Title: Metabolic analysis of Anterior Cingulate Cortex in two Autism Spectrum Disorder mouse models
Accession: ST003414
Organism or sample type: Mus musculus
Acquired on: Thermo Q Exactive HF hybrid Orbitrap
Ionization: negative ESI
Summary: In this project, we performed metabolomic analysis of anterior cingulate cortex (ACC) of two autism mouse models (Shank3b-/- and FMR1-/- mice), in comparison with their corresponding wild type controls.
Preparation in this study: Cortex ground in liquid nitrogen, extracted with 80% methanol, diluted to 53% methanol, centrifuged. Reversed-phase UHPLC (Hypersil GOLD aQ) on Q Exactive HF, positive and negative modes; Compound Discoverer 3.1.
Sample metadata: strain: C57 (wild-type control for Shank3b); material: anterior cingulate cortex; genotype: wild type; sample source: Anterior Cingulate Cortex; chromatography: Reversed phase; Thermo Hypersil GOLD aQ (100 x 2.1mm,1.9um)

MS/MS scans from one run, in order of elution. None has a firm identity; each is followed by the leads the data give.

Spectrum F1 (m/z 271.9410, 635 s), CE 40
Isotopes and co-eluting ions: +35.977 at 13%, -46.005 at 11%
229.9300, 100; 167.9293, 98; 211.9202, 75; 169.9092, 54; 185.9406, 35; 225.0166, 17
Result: Reads as inorganic or metal-containing ion.

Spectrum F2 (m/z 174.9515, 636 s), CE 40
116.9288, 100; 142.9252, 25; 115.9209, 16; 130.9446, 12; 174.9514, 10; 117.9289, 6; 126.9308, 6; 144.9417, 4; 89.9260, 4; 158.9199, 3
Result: Reads as inorganic or metal-containing ion.

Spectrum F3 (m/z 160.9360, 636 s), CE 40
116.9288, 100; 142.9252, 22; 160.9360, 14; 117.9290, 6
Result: Reads as inorganic or metal-containing ion.

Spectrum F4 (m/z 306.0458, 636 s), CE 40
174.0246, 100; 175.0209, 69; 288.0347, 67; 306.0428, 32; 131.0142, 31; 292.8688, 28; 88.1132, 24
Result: Neutral losses: H2O to 288.0347. Ranked ion formulas (unconfirmed): C14H10ClFN3O2-, score 0.39. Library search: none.

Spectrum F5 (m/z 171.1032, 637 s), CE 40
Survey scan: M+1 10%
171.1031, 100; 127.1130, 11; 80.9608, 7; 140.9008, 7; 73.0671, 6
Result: Composition C9H15O3-; not identified further.

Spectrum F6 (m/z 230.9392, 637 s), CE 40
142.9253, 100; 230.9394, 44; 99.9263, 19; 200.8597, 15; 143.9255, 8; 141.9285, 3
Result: Reads as inorganic or metal-containing ion. The spectrum may be mixed.

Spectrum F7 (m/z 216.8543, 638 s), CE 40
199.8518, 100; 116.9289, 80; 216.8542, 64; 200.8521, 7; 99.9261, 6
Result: Reads as inorganic or metal-containing ion.

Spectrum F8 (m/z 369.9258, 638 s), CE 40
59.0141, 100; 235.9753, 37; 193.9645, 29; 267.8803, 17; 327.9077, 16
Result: Reads as inorganic or metal-containing ion. The spectrum may be mixed.

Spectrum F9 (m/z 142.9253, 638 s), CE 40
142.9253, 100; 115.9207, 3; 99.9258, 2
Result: Ion formula probably C3BrN2-.

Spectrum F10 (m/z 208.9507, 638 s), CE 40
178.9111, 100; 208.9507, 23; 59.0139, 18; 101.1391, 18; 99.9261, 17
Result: Reads as inorganic or metal-containing ion. The spectrum may be mixed.

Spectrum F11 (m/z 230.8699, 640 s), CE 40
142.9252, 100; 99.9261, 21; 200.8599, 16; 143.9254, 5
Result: Reads as inorganic or metal-containing ion. The spectrum may be mixed.

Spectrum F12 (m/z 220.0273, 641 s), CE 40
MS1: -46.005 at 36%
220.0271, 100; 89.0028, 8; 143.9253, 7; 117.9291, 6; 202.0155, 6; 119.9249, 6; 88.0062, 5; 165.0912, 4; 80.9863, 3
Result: Reads as inorganic or metal-containing ion. This scan alone may not settle the call.

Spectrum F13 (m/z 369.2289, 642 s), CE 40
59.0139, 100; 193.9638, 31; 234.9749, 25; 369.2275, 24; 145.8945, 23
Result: Ion formula probably C20H33O6-. This scan alone may not settle the call. The spectrum may be mixed.
Peak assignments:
  59.0139 C2H3O2-
  369.2275 C20H33O6- precursor
Candidates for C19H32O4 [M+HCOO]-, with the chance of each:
  1-Acetoxy-2-hydroxy-16-heptadecyn-4-one, C#CCCCCCCCCCCCC(=O)CC(O)COC(C)=O (27%)
  something else (73%)

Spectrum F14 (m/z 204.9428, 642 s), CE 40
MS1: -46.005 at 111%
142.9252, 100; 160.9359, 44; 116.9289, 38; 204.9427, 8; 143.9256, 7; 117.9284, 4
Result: Reads as inorganic or metal-containing ion.

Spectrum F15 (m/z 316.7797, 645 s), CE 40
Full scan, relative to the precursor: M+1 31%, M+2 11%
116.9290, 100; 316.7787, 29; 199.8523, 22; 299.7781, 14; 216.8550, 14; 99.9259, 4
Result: Reads as inorganic or metal-containing ion.

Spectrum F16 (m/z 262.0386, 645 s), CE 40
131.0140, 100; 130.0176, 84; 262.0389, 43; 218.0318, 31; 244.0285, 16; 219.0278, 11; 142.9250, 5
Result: Reads as metal adduct ion.
